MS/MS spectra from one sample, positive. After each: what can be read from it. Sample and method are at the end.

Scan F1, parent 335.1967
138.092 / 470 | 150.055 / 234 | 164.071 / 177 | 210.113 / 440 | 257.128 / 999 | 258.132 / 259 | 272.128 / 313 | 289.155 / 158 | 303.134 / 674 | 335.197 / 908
Reads as metal adduct ion. RT = 193 s

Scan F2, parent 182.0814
72.081 / 310 | 72.937 / 82 | 113.964 / 865 | 131.974 / 240 | 136.076 / 888 [C8H10NO+ (CH2O2 lost)] | 137.079 / 73 | 141.959 / 195 | 159.969 / 137 | 164.071 / 999 [C9H10NO2+ (H2O lost)] | 165.074 / 104
Tentative composition C9H12NO3+. RT = 198 s

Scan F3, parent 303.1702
83.086 / 384 [C6H11+] | 90.977 / 372 | 108.081 / 377 [C7H10N+] | 126.092 / 540 [C7H12NO+] | 136.076 / 310 [C8H10NO+] | 150.092 / 999 [C9H12NO+] | 178.086 / 573 [C10H12NO2+] | 180.102 / 773 [C10H14NO2+] | 239.179 / 556 | 285.185 / 497
Tentative composition C17H23N2O3+. RT = 202 s

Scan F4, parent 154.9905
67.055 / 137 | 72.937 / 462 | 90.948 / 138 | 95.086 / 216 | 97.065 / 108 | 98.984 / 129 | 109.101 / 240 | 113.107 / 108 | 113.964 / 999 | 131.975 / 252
Probably not a sample metabolite as such: iron adduct ion, FeC4H7N2O+. RT = 183 s

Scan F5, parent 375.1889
70.065 / 34 [C4H8N+] | 86.096 / 27 [C5H12N+] | 91.889 / 40 | 148.073 / 57 [C7H11NNaO+] | 204.063 / 478 [C9H11NNaO3+] | 205.067 / 51 | 206.043 / 32 [C8H9NNaO4+] | 219.087 / 57 [C10H14NNaO3+•] | 220.094 / 52 [C10H15NNaO3+] | 375.189 / 999 [C18H28N2NaO5+ precursor]
Tentative composition C18H28N2NaO5+. RT = 197 s

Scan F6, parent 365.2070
136.076 / 82 [C8H10NO+] | 138.092 / 110 [C8H12NO+] | 148.076 / 425 [C9H10NO+] | 166.086 / 999 [C9H12NO2+] | 167.090 / 97 | 194.082 / 98 [C10H12NO3+] | 231.149 / 152 [C14H19N2O+] | 273.160 / 256 [C16H21N2O2+ (C3H8O3 lost)] | 291.170 / 182 [C16H23N2O3+ (C3H6O2 lost)] | 301.155 / 71 [C17H21N2O3+ (C2H8O2 lost)]
Tentative composition C19H29N2O5+. RT = 205 s

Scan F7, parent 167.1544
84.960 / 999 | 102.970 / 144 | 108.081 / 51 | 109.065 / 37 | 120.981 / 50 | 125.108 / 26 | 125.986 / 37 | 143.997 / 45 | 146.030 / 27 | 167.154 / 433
Tentative composition C10H19N2+. The call may need more than this one scan. Much of the strong signal is not assigned to this ion. RT = 199 s

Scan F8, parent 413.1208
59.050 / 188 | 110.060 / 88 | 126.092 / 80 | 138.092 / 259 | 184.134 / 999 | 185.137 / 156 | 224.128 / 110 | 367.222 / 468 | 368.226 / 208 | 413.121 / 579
Tentative composition C20H22NaO8+. This scan alone may not settle the call. Much of the strong signal is not assigned to this ion. RT = 198 s

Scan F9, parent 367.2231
59.050 / 77 [C3H7O+] | 110.060 / 65 [C6H8NO+] | 126.092 / 46 [C7H12NO+] | 138.092 / 156 [C8H12NO+] | 140.107 / 55 [C8H14NO+] | 154.123 / 54 [C9H16NO+] | 184.097 / 101 [C9H14NO3+] | 184.133 / 999 [C10H18NO2+] | 185.137 / 106 | 367.224 / 85 [C19H31N2O5+ precursor]
Ion formula C19H31N2O5+; adduct and structure open. This scan alone may not settle the call. RT = 203 s

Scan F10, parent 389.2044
57.070 / 95 [C4H9+] | 71.086 / 135 [C5H11+] | 149.023 / 932 [C8H5O3+] | 178.084 / 739 [C8H13NNaO2+] | 179.087 / 100 | 205.071 / 664 [C9H12NNaO3+•] | 208.131 / 218 [C10H19NNaO2+] | 246.110 / 999 [C12H17NNaO3+] | 247.113 / 133 | 389.205 / 800 [C19H30N2NaO5+ precursor]
Tentative composition C19H30N2NaO5+. RT = 200 s

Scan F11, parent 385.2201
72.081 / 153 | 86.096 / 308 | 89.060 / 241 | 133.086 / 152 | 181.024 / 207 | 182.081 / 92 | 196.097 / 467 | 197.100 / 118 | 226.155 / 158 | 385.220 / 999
Fragments with one fitting formula: 133.086 C6H13O3+, 89.060 C4H9O2+, 86.096 C5H12N+, 72.081 C4H10N+. Formula: undetermined. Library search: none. RT = 178 s

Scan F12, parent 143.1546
72.081 / 241 [C4H10N+ (C4H9N lost)] | 84.960 / 647 | 85.076 / 94 [C4H9N2+ (C4H10 lost)] | 100.112 / 453 [C6H14N+ (C2H5N lost)] | 102.970 / 127 | 114.115 / 999 | 120.024 / 268 | 121.966 / 196 | 122.019 / 147 | 143.155 / 160 [C8H19N2+ precursor]
Likely formula C8H18N2 ([M+H]+, ion C8H19N2+). RT = 189 s

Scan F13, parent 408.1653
271.096 / 46 [C16H15O4+] | 281.081 / 77 [C17H13O4+] | 283.096 / 22 | 313.107 / 432 [C18H17O5+ (C2H9NO3 lost)] | 314.110 / 83 | 355.117 / 999 [C20H19O6+ (2 H2O + NH3 lost)] | 356.121 / 243 | 373.128 / 167 [C20H21O7+ (H2O + NH3 lost)] | 374.131 / 47
[M+NH4]+ of C20H22O8; best candidate, uncertain: COc1cc(CCC(=O)O)cc(-c2cc(CCC(=O)O)cc(OC)c2O)c1O. Class: Phenylpropanoic acids. RT = 197 s.
Possible structures for C20H22O8 [M+NH4]+ (probability): COc1cc(CCC(=O)O)cc(-c2cc(CCC(=O)O)cc(OC)c2O)c1O 0.64; other 0.36

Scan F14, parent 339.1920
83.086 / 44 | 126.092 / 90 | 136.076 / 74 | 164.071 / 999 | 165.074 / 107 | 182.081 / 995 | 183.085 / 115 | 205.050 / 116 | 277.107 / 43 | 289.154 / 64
Fragments with one fitting formula: 136.076 C8H10NO+, 126.092 C7H12NO+. Candidate ion formulas, none certain: C17H27N2O5+ 0.12. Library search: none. RT = 186 s

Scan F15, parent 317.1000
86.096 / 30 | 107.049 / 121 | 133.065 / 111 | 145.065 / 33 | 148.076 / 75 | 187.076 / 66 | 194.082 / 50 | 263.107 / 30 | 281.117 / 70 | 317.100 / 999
Fragments with one fitting formula: 107.049 C7H7O+, 86.096 C5H12N+. Formula: undetermined. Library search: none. RT = 182 s

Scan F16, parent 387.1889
91.888 / 22 | 217.071 / 31 [C10H12NNaO3+•] | 232.058 / 29 [C10H11NNaO4+] | 246.110 / 167 [C12H17NNaO3+] | 257.081 / 67 | 313.152 / 34 [C16H22N2NaO3+ (C3H6O2 lost)] | 341.147 / 134 [C17H22N2NaO4+ (C2H6O lost)] | 342.150 / 50 | 359.194 / 30 [C18H28N2NaO4+ (CO lost)] | 387.189 / 999 [C19H28N2NaO5+ precursor]
Likely formula C19H28N2O5 ([M+Na]+, ion C19H28N2NaO5+). RT = 205 s

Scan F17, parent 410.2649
138.092 / 356 [C8H12NO+] | 148.076 / 296 [C9H10NO+] | 164.071 / 172 [C9H10NO2+] | 166.086 / 745 [C9H12NO2+] | 184.133 / 999 [C10H18NO2+] | 268.154 / 441 [C14H22NO4+] | 273.160 / 196 | 286.165 / 194 [C14H24NO5+] | 291.170 / 218 [C16H23N2O3+] | 319.165 / 241
Tentative composition C21H36N3O5+. RT = 205 s

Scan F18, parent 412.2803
138.092 / 154 [C8H12NO+] | 184.097 / 102 [C9H14NO3+] | 184.134 / 948 [C10H18NO2+] | 185.137 / 111 | 196.097 / 96 [C10H14NO3+] | 224.128 / 999 [C12H18NO3+] | 225.132 / 123 | 349.212 / 124 [C19H29N2O4+ (C2H9NO lost)] | 367.223 / 250 [C19H31N2O5+ (C2H7N lost)] | 368.226 / 52
Likely formula C21H34N2O5 ([M+NH4]+, ion C21H38N3O5+). RT = 201 s

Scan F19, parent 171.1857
72.081 / 150 [C4H10N+ (C6H13N lost)] | 86.096 / 87 [C5H12N+ (C5H11N lost)] | 89.071 / 113 | 100.112 / 989 [C6H14N+ (C4H9N lost)] | 113.107 / 290 [C6H13N2+ (C4H10 lost)] | 130.967 / 83 | 142.147 / 999 | 143.150 / 96 | 148.977 / 124 | 171.186 / 192 [C10H23N2+ precursor]
Likely formula C10H22N2 ([M+H]+, ion C10H23N2+). RT = 191 s.
Possible structures for C10H22N2 [M+H]+ (probability): N,N,N',N'-tetraethylethene-1,2-diamine, CCN(C=CN(CC)CC)CC 0.15; other 0.85

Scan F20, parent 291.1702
95.086 / 79 [C7H11+] | 101.060 / 72 [C5H9O2+] | 138.092 / 87 [C8H12NO+] | 148.076 / 41 [C9H10NO+] | 166.086 / 999 [C9H12NO2+] | 167.090 / 123 | 203.143 / 57 [C14H19O+ (C2H4N2O2 lost)] | 221.154 / 140 [C14H21O2+ (C2H2N2O lost)] | 231.149 / 97 [C14H19N2O+ (C2H4O2 lost)] | 291.170 / 83 [C16H23N2O3+ precursor]
Tentative composition C16H23N2O3+. This scan alone may not settle the call. RT = 206 s

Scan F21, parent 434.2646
86.096 / 614 [C5H12N+] | 89.060 / 757 | 133.086 / 385 | 168.102 / 602 [C9H14NO2+] | 194.105 / 474 [C10H14N2O2+•] | 246.110 / 289 | 263.176 / 531 [C15H23N2O2+] | 291.170 / 597 [C16H23N2O3+] | 309.181 / 436 [C16H25N2O4+] | 434.265 / 999 [C23H36N3O5+ precursor]
Ion formula C23H36N3O5+; adduct and structure open. This scan alone may not settle the call. RT = 197 s

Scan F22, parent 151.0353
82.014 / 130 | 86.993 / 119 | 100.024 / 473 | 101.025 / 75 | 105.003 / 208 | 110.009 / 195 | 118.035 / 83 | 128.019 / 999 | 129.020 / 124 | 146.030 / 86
Probably not a sample metabolite as such: magnesium adduct ion, MgC5H7N2O2+. RT = 184 s

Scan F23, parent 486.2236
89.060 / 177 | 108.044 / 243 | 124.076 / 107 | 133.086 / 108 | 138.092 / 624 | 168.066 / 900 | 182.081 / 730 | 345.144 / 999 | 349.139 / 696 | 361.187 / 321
Fragments with one fitting formula: 168.066 C8H10NO3+, 138.092 C8H12NO+, 133.086 C6H13O3+, 124.076 C7H10NO+, 108.044 C6H6NO+, 89.060 C4H9O2+. Formula: undetermined. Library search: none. RT = 194 s

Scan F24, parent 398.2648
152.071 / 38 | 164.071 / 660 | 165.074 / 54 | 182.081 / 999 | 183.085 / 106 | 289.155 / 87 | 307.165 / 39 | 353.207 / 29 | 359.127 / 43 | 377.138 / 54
Candidate ion formulas, none certain: C20H36N3O5+ 0.46. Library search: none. RT = 198 s

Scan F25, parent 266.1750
55.055 / 93 [C4H7+] | 101.060 / 178 [C5H9O2+] | 136.076 / 104 [C8H10NO+] | 148.076 / 78 [C9H10NO+] | 165.055 / 75 [C9H9O3+] | 166.123 / 487 [C10H16NO+] | 167.126 / 73 | 222.113 / 73 [C12H16NO3+ (C3H8 lost)] | 249.196 / 109 | 266.175 / 999 [C15H24NO3+ precursor]
Likely formula C15H23NO3 ([M+H]+, ion C15H24NO3+). RT = 178 s

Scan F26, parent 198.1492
69.070 / 140 [C5H9+] | 83.086 / 231 [C6H11+] | 106.992 / 151 | 125.003 / 150 | 126.092 / 999 [C7H12NO+ (C4H8O lost)] | 128.951 / 148 | 135.117 / 182 [C10H15+ (CH5NO2 lost)] | 152.143 / 162 [C10H18N+ (CH2O2 lost)] | 158.003 / 136 | 198.149 / 256 [C11H20NO2+ precursor]
Tentative composition C11H20NO2+. This scan alone may not settle the call. RT = 196 s

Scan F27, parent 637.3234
87.044 / 77 [C4H7O2+] | 89.060 / 413 | 90.063 / 46 | 133.086 / 197 | 343.165 / 373 [C19H23N2O4+] | 344.173 / 999 [C19H24N2O4+•] | 345.176 / 204 | 487.086 / 47 | 561.180 / 51 | 631.698 / 54
Likely formula C17H22N2O4 ([2M+H]+, ion C34H45N4O8+). Another ion of the same compound would help confirm this. RT = 192 s

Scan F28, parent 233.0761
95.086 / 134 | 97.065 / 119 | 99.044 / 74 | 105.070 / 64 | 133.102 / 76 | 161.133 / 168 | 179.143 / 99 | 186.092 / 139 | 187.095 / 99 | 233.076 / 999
Fragments with one fitting formula: 133.102 C10H13+, 105.070 C8H9+, 99.044 C5H7O2+. Formula: undetermined. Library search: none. RT = 184 s

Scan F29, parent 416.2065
55.055 / 145 [C4H7+] | 70.065 / 91 [C4H8N+] | 72.081 / 98 [C4H10N+] | 84.081 / 77 [C5H10N+] | 86.096 / 225 [C5H12N+] | 89.060 / 131 | 101.060 / 87 [C5H9O2+] | 111.044 / 74 [C6H7O2+] | 316.154 / 340 [C18H22NO4+] | 416.207 / 999 [C23H30NO6+ precursor]
Tentative composition C23H30NO6+. RT = 179 s.
Possible structures for C23H29NO6 [M+H]+ (probability): CCC(C)C(NC(=O)OC(C)(C)C)C(=O)Oc1ccc2c3c(c(=O)oc2c1)CCC3 0.38; CC(C)CC(NC(=O)OC(C)(C)C)C(=O)Oc1ccc2c3c(c(=O)oc2c1)CCC3 0.07; Cc1cc(OC(=O)C(NC(=O)OC(C)(C)C)C(C)C)c2c3c(c(=O)oc2c1)CCC3 0.04; other 0.51

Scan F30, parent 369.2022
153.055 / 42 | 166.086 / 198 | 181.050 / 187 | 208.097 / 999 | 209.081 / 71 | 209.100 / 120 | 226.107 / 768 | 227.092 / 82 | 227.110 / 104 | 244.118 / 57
Candidate ion formulas, none certain: C18H29N2O6+ 0.44. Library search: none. RT = 187 s

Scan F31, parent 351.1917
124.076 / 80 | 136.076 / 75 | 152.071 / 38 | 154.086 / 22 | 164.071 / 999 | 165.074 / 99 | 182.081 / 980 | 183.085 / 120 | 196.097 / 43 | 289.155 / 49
Fragments with one fitting formula: 136.076 C8H10NO+, 124.076 C7H10NO+. Candidate ion formulas, none certain: C18H27N2O5+ 0.42. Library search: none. RT = 189 s

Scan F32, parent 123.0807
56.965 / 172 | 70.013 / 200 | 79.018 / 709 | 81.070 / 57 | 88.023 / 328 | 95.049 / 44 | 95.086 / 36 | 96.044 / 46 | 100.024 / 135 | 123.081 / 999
Likely formula C8H10O ([M+H]+, ion C8H11O+). RT = 180 s

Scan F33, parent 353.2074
126.092 / 400 [C7H12NO+] | 134.097 / 193 [C9H12N+] | 138.092 / 301 [C8H12NO+] | 150.055 / 306 [C8H8NO2+] | 152.071 / 310 [C8H10NO2+] | 227.103 / 253 [C10H15N2O4+] | 272.128 / 186 [C16H18NO3+ (C2H11NO2 lost)] | 289.155 / 999 [C16H21N2O3+ (C2H8O2 lost)] | 291.170 / 292 [C16H23N2O3+ (C2H6O2 lost)] | 307.165 / 375 [C16H23N2O4+ (C2H6O lost)]
Tentative composition C18H29N2O5+. Another ion of the same compound would help confirm this. RT = 180 s

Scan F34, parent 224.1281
108.081 / 268 [C7H10N+] | 109.084 / 19 | 136.076 / 29 [C8H10NO+ (C4H8O2 lost)] | 141.959 / 20 | 150.091 / 18 | 168.102 / 35 [C9H14NO2+ (C3H4O lost)] | 196.097 / 450 [C10H14NO3+ (C2H4 lost)] | 197.101 / 54 | 200.973 / 15 | 224.128 / 999 [C12H18NO3+ precursor]
Tentative composition C12H18NO3+. RT = 200 s

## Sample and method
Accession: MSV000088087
